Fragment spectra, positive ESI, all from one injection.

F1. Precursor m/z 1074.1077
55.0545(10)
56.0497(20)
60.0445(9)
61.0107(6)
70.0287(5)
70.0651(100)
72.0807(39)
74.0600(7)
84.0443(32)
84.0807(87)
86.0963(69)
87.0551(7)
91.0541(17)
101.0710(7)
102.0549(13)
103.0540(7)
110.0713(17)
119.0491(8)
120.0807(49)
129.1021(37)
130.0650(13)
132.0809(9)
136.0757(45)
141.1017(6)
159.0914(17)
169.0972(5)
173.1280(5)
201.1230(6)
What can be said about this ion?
Fragments with one fitting formula: 169.0972 C8H13N2O2+, 159.0914 C10H11N2+, 136.0757 C8H10NO+, 132.0809 C9H10N+, 130.0650 C9H8N+, 129.1021 C6H13N2O+, 120.0807 C8H10N+, 110.0713 C5H8N3+, 103.0540 C8H7+, 102.0549 C4H8NO2+, 101.0710 C4H9N2O+, 91.0541 C7H7+, 87.0551 C3H7N2O+, 86.0963 C5H12N+, 84.0807 C5H10N+, 84.0443 C4H6NO+, 74.0600 C3H8NO+, 72.0807 C4H10N+, 70.0651 C4H8N+, 70.0287 C3H4NO+, 60.0445 C2H6NO+, 56.0497 C3H6N+, 55.0545 C4H7+. No confident formula. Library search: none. It comes off at 4.9 min.

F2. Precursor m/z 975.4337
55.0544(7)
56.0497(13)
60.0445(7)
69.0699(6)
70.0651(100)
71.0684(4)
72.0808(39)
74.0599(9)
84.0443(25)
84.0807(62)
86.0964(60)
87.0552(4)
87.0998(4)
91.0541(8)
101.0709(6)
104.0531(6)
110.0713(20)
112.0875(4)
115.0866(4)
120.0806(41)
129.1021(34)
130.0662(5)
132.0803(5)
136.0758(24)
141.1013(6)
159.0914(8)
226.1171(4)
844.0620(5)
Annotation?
Fragments with one fitting formula: 159.0914 C10H11N2+, 136.0758 C8H10NO+, 132.0803 C9H10N+, 129.1021 C6H13N2O+, 120.0806 C8H10N+, 110.0713 C5H8N3+, 101.0709 C4H9N2O+, 91.0541 C7H7+, 86.0964 C5H12N+, 84.0807 C5H10N+, 84.0443 C4H6NO+, 74.0599 C3H8NO+, 72.0808 C4H10N+, 70.0651 C4H8N+, 69.0699 C5H9+, 60.0445 C2H6NO+, 56.0497 C3H6N+, 55.0544 C4H7+. No confident formula. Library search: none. It comes off at 4.9 min.

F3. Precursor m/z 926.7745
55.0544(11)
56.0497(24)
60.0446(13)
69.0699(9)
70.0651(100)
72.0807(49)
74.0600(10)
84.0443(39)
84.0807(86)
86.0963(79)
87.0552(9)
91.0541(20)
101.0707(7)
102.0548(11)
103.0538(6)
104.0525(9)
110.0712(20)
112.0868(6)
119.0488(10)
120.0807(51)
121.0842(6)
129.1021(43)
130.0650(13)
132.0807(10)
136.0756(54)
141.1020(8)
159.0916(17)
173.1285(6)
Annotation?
Fragments with one fitting formula: 173.1285 C8H17N2O2+, 159.0916 C10H11N2+, 141.1020 C7H13N2O+, 136.0756 C8H10NO+, 132.0807 C9H10N+, 130.0650 C9H8N+, 129.1021 C6H13N2O+, 120.0807 C8H10N+, 112.0868 C5H10N3+, 110.0712 C5H8N3+, 103.0538 C8H7+, 102.0548 C4H8NO2+, 101.0707 C4H9N2O+, 91.0541 C7H7+, 87.0552 C3H7N2O+, 86.0963 C5H12N+, 84.0807 C5H10N+, 84.0443 C4H6NO+, 74.0600 C3H8NO+, 72.0807 C4H10N+, 70.0651 C4H8N+, 69.0699 C5H9+, 60.0446 C2H6NO+, 56.0497 C3H6N+, 55.0544 C4H7+. No confident formula. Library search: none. It comes off at 5.0 min.

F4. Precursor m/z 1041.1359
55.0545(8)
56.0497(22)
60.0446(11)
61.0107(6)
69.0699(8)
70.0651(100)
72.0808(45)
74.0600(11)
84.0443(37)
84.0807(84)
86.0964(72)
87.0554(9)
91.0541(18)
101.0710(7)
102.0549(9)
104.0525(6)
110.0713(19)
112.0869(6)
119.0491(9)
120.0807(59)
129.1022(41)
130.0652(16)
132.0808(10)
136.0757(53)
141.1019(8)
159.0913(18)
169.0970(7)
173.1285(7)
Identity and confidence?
Fragments with one fitting formula: 173.1285 C8H17N2O2+, 169.0970 C8H13N2O2+, 159.0913 C10H11N2+, 136.0757 C8H10NO+, 132.0808 C9H10N+, 130.0652 C9H8N+, 129.1022 C6H13N2O+, 120.0807 C8H10N+, 112.0869 C5H10N3+, 110.0713 C5H8N3+, 102.0549 C4H8NO2+, 101.0710 C4H9N2O+, 91.0541 C7H7+, 87.0554 C3H7N2O+, 86.0964 C5H12N+, 84.0807 C5H10N+, 84.0443 C4H6NO+, 74.0600 C3H8NO+, 72.0808 C4H10N+, 70.0651 C4H8N+, 69.0699 C5H9+, 60.0446 C2H6NO+, 56.0497 C3H6N+, 55.0545 C4H7+. No confident formula. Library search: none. It comes off at 4.9 min.

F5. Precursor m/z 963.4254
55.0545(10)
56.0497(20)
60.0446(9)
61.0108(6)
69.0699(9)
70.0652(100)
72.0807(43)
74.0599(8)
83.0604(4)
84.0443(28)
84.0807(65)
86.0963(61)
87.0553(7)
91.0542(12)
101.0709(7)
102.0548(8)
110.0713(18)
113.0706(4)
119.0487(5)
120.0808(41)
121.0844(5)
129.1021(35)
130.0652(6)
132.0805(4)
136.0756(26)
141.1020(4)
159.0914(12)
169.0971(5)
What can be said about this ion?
Fragments with one fitting formula: 159.0914 C10H11N2+, 136.0756 C8H10NO+, 130.0652 C9H8N+, 129.1021 C6H13N2O+, 120.0808 C8H10N+, 110.0713 C5H8N3+, 102.0548 C4H8NO2+, 101.0709 C4H9N2O+, 91.0542 C7H7+, 87.0553 C3H7N2O+, 86.0963 C5H12N+, 84.0807 C5H10N+, 84.0443 C4H6NO+, 74.0599 C3H8NO+, 72.0807 C4H10N+, 70.0652 C4H8N+, 69.0699 C5H9+, 60.0446 C2H6NO+, 56.0497 C3H6N+, 55.0545 C4H7+. No confident formula. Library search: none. It comes off at 5.0 min.

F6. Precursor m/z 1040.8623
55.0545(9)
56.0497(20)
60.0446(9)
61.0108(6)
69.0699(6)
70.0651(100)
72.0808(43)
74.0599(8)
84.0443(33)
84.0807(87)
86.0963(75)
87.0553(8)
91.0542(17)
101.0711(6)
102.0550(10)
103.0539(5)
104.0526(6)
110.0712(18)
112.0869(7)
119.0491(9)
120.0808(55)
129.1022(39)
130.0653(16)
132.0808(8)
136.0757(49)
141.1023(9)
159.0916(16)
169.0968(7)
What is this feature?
Fragments with one fitting formula: 159.0916 C10H11N2+, 141.1023 C7H13N2O+, 136.0757 C8H10NO+, 132.0808 C9H10N+, 130.0653 C9H8N+, 129.1022 C6H13N2O+, 120.0808 C8H10N+, 112.0869 C5H10N3+, 110.0712 C5H8N3+, 103.0539 C8H7+, 102.0550 C4H8NO2+, 101.0711 C4H9N2O+, 91.0542 C7H7+, 87.0553 C3H7N2O+, 86.0963 C5H12N+, 84.0807 C5H10N+, 84.0443 C4H6NO+, 74.0599 C3H8NO+, 72.0808 C4H10N+, 70.0651 C4H8N+, 69.0699 C5H9+, 60.0446 C2H6NO+, 56.0497 C3H6N+, 55.0545 C4H7+. No confident formula. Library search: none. It comes off at 5.0 min.

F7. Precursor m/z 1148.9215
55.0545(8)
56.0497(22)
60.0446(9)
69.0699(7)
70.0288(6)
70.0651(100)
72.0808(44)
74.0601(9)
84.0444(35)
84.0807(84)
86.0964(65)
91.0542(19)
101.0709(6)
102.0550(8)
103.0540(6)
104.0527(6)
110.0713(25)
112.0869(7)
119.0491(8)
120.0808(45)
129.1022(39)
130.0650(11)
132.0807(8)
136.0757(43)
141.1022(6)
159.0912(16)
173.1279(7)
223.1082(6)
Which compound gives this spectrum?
Fragments with one fitting formula: 159.0912 C10H11N2+, 141.1022 C7H13N2O+, 136.0757 C8H10NO+, 132.0807 C9H10N+, 130.0650 C9H8N+, 129.1022 C6H13N2O+, 120.0808 C8H10N+, 112.0869 C5H10N3+, 110.0713 C5H8N3+, 103.0540 C8H7+, 102.0550 C4H8NO2+, 101.0709 C4H9N2O+, 91.0542 C7H7+, 86.0964 C5H12N+, 84.0807 C5H10N+, 84.0444 C4H6NO+, 74.0601 C3H8NO+, 72.0808 C4H10N+, 70.0651 C4H8N+, 70.0288 C3H4NO+, 69.0699 C5H9+, 60.0446 C2H6NO+, 56.0497 C3H6N+, 55.0545 C4H7+. No confident formula. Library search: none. It comes off at 5.0 min.

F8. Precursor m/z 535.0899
56.0498(5) [C3H6N+]
70.0652(51) [C4H8N+]
72.0807(12) [C4H10N+]
82.0648(9) [C5H8N+]
84.0441(7) [C4H6NO+]
84.0808(35) [C5H10N+]
86.0963(22) [C5H12N+]
110.0714(11) [C5H8N3+]
116.0707(11) [C5H10NO2+]
120.0809(12) [C8H10N+]
130.0860(8) [C6H12NO2+]
137.0710(12) [C7H9N2O+]
147.0774(8)
165.1387(6) [C10H17N2+]
244.1291(19) [C10H18N3O4+]
254.1091(6)
292.2022(21)
484.6513(6)
491.0986(100) [C19H24KN4O7S+ (loss of CO2)]
What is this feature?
Tentative composition C20H24KN4O9S+. This ion alone may not settle the call. (p = 0.74). It comes off at 3.8 min.

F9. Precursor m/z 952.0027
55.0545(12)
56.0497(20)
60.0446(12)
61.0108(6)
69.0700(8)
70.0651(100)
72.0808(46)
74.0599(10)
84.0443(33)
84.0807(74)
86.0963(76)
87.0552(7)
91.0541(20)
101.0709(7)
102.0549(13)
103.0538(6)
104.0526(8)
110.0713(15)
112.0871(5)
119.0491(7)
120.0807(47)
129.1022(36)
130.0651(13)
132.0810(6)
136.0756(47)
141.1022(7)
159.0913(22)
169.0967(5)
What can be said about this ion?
Fragments with one fitting formula: 159.0913 C10H11N2+, 141.1022 C7H13N2O+, 136.0756 C8H10NO+, 132.0810 C9H10N+, 130.0651 C9H8N+, 129.1022 C6H13N2O+, 120.0807 C8H10N+, 112.0871 C5H10N3+, 110.0713 C5H8N3+, 103.0538 C8H7+, 102.0549 C4H8NO2+, 101.0709 C4H9N2O+, 91.0541 C7H7+, 87.0552 C3H7N2O+, 86.0963 C5H12N+, 84.0807 C5H10N+, 84.0443 C4H6NO+, 74.0599 C3H8NO+, 72.0808 C4H10N+, 70.0651 C4H8N+, 69.0700 C5H9+, 60.0446 C2H6NO+, 56.0497 C3H6N+, 55.0545 C4H7+. No confident formula. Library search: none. It comes off at 5.0 min.

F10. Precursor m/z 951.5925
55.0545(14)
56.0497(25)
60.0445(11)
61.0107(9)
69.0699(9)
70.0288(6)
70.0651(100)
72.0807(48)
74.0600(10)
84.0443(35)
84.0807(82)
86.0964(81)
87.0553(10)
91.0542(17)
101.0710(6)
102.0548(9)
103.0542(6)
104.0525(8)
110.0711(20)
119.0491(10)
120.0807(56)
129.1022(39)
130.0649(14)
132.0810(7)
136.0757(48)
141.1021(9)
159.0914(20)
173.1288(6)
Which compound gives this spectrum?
Fragments with one fitting formula: 173.1288 C8H17N2O2+, 159.0914 C10H11N2+, 141.1021 C7H13N2O+, 136.0757 C8H10NO+, 132.0810 C9H10N+, 130.0649 C9H8N+, 129.1022 C6H13N2O+, 120.0807 C8H10N+, 110.0711 C5H8N3+, 103.0542 C8H7+, 102.0548 C4H8NO2+, 101.0710 C4H9N2O+, 91.0542 C7H7+, 87.0553 C3H7N2O+, 86.0964 C5H12N+, 84.0807 C5H10N+, 84.0443 C4H6NO+, 74.0600 C3H8NO+, 72.0807 C4H10N+, 70.0651 C4H8N+, 70.0288 C3H4NO+, 69.0699 C5H9+, 60.0445 C2H6NO+, 56.0497 C3H6N+, 55.0545 C4H7+. No confident formula. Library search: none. It comes off at 5.0 min.

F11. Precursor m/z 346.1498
79.0541(27) [C6H7+]
81.0697(26) [C6H9+]
84.0808(20)
85.0648(25) [C5H9O+]
91.0541(28) [C7H7+]
105.0700(38) [C8H9+]
109.0645(24) [C7H9O+]
109.1010(19) [C8H13+]
119.0852(32) [C9H11+]
123.0807(17) [C8H11O+]
127.0750(48) [C7H11O2+]
133.1013(44) [C10H13+]
147.0800(34) [C10H11O+ (loss of C5H13NO7)]
161.0962(75) [C11H13O+ (loss of C4H11NO7)]
165.0908(16) [C10H13O2+ (loss of C5H11NO6)]
189.0909(21) [C12H13O2+ (loss of C3H11NO6)]
207.1016(51) [C12H15O3+ (loss of C3H9NO5)]
217.0400(100)
231.0564(16)
235.0512(29)
258.0663(21)
275.0900(17)
287.0703(30)
311.1120(17) [C15H19O7+ (loss of H2O + NH3)]
315.0077(18)
328.1069(25)
329.1213(43)
338.3625(16)
Identity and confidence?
C15H24NO8+; most likely C15H20O8 as [M+NH4]+. No structure assigned. (p = 0.95). It comes off at 4.6 min.

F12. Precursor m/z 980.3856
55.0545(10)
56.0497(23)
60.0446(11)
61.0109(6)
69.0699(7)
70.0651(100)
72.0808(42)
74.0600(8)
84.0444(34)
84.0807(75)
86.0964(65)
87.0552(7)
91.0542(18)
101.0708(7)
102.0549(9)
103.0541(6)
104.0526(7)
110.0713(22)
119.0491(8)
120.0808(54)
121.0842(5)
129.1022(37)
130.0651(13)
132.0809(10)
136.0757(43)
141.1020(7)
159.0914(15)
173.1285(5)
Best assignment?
Fragments with one fitting formula: 173.1285 C8H17N2O2+, 159.0914 C10H11N2+, 141.1020 C7H13N2O+, 136.0757 C8H10NO+, 132.0809 C9H10N+, 130.0651 C9H8N+, 129.1022 C6H13N2O+, 120.0808 C8H10N+, 110.0713 C5H8N3+, 103.0541 C8H7+, 102.0549 C4H8NO2+, 101.0708 C4H9N2O+, 91.0542 C7H7+, 87.0552 C3H7N2O+, 86.0964 C5H12N+, 84.0807 C5H10N+, 84.0444 C4H6NO+, 74.0600 C3H8NO+, 72.0808 C4H10N+, 70.0651 C4H8N+, 69.0699 C5H9+, 60.0446 C2H6NO+, 56.0497 C3H6N+, 55.0545 C4H7+. No confident formula. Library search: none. It comes off at 5.0 min.

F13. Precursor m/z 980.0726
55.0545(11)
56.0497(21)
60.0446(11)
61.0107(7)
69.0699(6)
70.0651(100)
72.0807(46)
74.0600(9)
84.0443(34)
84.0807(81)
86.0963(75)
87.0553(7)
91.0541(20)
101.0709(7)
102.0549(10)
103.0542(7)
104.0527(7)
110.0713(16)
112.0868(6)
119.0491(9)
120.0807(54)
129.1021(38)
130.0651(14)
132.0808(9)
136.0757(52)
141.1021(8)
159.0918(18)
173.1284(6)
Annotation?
Fragments with one fitting formula: 173.1284 C8H17N2O2+, 159.0918 C10H11N2+, 141.1021 C7H13N2O+, 136.0757 C8H10NO+, 132.0808 C9H10N+, 130.0651 C9H8N+, 129.1021 C6H13N2O+, 120.0807 C8H10N+, 112.0868 C5H10N3+, 110.0713 C5H8N3+, 103.0542 C8H7+, 102.0549 C4H8NO2+, 101.0709 C4H9N2O+, 91.0541 C7H7+, 87.0553 C3H7N2O+, 86.0963 C5H12N+, 84.0807 C5H10N+, 84.0443 C4H6NO+, 74.0600 C3H8NO+, 72.0807 C4H10N+, 70.0651 C4H8N+, 69.0699 C5H9+, 60.0446 C2H6NO+, 56.0497 C3H6N+, 55.0545 C4H7+. No confident formula. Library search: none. It comes off at 4.9 min.

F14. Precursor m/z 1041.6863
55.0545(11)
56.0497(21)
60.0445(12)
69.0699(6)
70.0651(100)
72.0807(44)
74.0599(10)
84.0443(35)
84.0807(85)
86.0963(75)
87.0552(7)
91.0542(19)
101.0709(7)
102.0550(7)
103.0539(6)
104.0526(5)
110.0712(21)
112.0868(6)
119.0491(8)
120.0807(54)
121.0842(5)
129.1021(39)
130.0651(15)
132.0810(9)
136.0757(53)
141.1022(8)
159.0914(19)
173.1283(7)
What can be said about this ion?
Fragments with one fitting formula: 173.1283 C8H17N2O2+, 159.0914 C10H11N2+, 141.1022 C7H13N2O+, 136.0757 C8H10NO+, 132.0810 C9H10N+, 130.0651 C9H8N+, 129.1021 C6H13N2O+, 120.0807 C8H10N+, 112.0868 C5H10N3+, 110.0712 C5H8N3+, 103.0539 C8H7+, 102.0550 C4H8NO2+, 101.0709 C4H9N2O+, 91.0542 C7H7+, 87.0552 C3H7N2O+, 86.0963 C5H12N+, 84.0807 C5H10N+, 84.0443 C4H6NO+, 74.0599 C3H8NO+, 72.0807 C4H10N+, 70.0651 C4H8N+, 69.0699 C5H9+, 60.0445 C2H6NO+, 56.0497 C3H6N+, 55.0545 C4H7+. No confident formula. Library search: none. It comes off at 4.9 min.

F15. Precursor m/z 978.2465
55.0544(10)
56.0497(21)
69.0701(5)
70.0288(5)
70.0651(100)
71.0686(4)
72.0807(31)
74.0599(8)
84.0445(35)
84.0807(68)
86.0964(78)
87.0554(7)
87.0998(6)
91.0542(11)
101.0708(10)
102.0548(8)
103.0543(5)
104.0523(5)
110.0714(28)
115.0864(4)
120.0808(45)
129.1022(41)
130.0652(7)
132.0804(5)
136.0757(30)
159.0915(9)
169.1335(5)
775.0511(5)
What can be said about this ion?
Fragments with one fitting formula: 169.1335 C9H17N2O+, 159.0915 C10H11N2+, 136.0757 C8H10NO+, 130.0652 C9H8N+, 129.1022 C6H13N2O+, 120.0808 C8H10N+, 110.0714 C5H8N3+, 102.0548 C4H8NO2+, 101.0708 C4H9N2O+, 91.0542 C7H7+, 87.0554 C3H7N2O+, 86.0964 C5H12N+, 84.0807 C5H10N+, 84.0445 C4H6NO+, 74.0599 C3H8NO+, 72.0807 C4H10N+, 70.0651 C4H8N+, 70.0288 C3H4NO+, 69.0701 C5H9+, 56.0497 C3H6N+, 55.0544 C4H7+. No confident formula. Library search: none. It comes off at 5.0 min.

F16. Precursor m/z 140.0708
54.9470(4)
55.0181(8) [C3H3O+ (loss of C4H7NO)]
55.0545(3)
55.9454(8)
57.9350(31)
67.0544(4) [C5H7+ (loss of C2H3NO2)]
70.0652(17) [C4H8N+ (loss of C3H2O2)]
70.9416(3)
80.9449(7)
84.0443(5) [C4H6NO+ (loss of C3H4O)]
84.0807(5) [C5H10N+ (loss of C2O2)]
94.0650(7) [C6H8N+ (loss of CH2O2)]
97.0649(3)
98.0599(8) [C5H8NO+ (loss of C2H2O)]
99.9353(3)
111.9679(7)
112.0393(81) [C5H6NO2+ (loss of C2H4)]
112.0759(19) [C6H10NO+ (loss of CO)]
112.1119(4)
112.9666(5)
116.9721(100)
117.9451(3)
122.0236(3)
122.0600(40) [C7H8NO+ (loss of H2O)]
129.9786(4)
140.0708(86) [C7H10NO2+ (precursor)]
Annotation?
The ion is C7H10NO2+. (p = 1.00). It comes off at 1.4 min.

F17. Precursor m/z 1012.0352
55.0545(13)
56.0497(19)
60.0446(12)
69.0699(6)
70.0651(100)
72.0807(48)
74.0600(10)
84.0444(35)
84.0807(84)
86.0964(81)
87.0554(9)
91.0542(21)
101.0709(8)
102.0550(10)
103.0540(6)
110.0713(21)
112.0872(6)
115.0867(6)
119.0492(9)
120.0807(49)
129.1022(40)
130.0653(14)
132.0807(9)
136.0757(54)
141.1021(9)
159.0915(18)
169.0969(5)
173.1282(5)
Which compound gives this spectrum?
Fragments with one fitting formula: 159.0915 C10H11N2+, 141.1021 C7H13N2O+, 136.0757 C8H10NO+, 132.0807 C9H10N+, 130.0653 C9H8N+, 129.1022 C6H13N2O+, 120.0807 C8H10N+, 115.0867 C5H11N2O+, 110.0713 C5H8N3+, 103.0540 C8H7+, 102.0550 C4H8NO2+, 101.0709 C4H9N2O+, 91.0542 C7H7+, 87.0554 C3H7N2O+, 86.0964 C5H12N+, 84.0807 C5H10N+, 84.0444 C4H6NO+, 74.0600 C3H8NO+, 72.0807 C4H10N+, 70.0651 C4H8N+, 69.0699 C5H9+, 60.0446 C2H6NO+, 56.0497 C3H6N+, 55.0545 C4H7+. No confident formula. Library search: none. It comes off at 4.9 min.

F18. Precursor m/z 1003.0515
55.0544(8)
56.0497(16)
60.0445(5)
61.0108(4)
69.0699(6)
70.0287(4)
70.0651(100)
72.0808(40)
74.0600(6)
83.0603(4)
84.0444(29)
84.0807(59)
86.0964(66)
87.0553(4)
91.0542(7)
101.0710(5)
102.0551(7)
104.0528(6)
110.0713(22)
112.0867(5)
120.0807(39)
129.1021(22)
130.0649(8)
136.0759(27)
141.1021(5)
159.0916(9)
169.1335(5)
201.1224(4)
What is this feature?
Fragments with one fitting formula: 159.0916 C10H11N2+, 136.0759 C8H10NO+, 130.0649 C9H8N+, 129.1021 C6H13N2O+, 120.0807 C8H10N+, 110.0713 C5H8N3+, 102.0551 C4H8NO2+, 91.0542 C7H7+, 86.0964 C5H12N+, 84.0807 C5H10N+, 84.0444 C4H6NO+, 74.0600 C3H8NO+, 72.0808 C4H10N+, 70.0651 C4H8N+, 69.0699 C5H9+, 60.0445 C2H6NO+, 56.0497 C3H6N+, 55.0544 C4H7+. No confident formula. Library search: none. It comes off at 5.0 min.

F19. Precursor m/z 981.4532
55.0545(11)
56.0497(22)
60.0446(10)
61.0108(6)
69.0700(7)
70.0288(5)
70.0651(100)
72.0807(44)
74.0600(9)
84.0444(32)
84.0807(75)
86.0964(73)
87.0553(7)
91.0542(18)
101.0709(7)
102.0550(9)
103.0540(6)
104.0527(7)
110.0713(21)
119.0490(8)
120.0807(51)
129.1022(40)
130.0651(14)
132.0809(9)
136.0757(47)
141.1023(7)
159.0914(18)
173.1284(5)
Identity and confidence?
Fragments with one fitting formula: 173.1284 C8H17N2O2+, 159.0914 C10H11N2+, 141.1023 C7H13N2O+, 136.0757 C8H10NO+, 132.0809 C9H10N+, 130.0651 C9H8N+, 129.1022 C6H13N2O+, 120.0807 C8H10N+, 110.0713 C5H8N3+, 103.0540 C8H7+, 102.0550 C4H8NO2+, 101.0709 C4H9N2O+, 91.0542 C7H7+, 87.0553 C3H7N2O+, 86.0964 C5H12N+, 84.0807 C5H10N+, 84.0444 C4H6NO+, 74.0600 C3H8NO+, 72.0807 C4H10N+, 70.0651 C4H8N+, 70.0288 C3H4NO+, 69.0700 C5H9+, 60.0446 C2H6NO+, 56.0497 C3H6N+, 55.0545 C4H7+. No confident formula. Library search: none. It comes off at 5.0 min.

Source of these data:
Organism: Mus musculus
MS platform: Q Exactive
Study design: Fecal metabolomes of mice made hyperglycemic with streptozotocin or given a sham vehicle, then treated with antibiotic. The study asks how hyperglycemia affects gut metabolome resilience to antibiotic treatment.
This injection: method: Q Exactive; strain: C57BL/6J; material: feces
Title: Hyperglycemic Gut Antibiotic Resilience
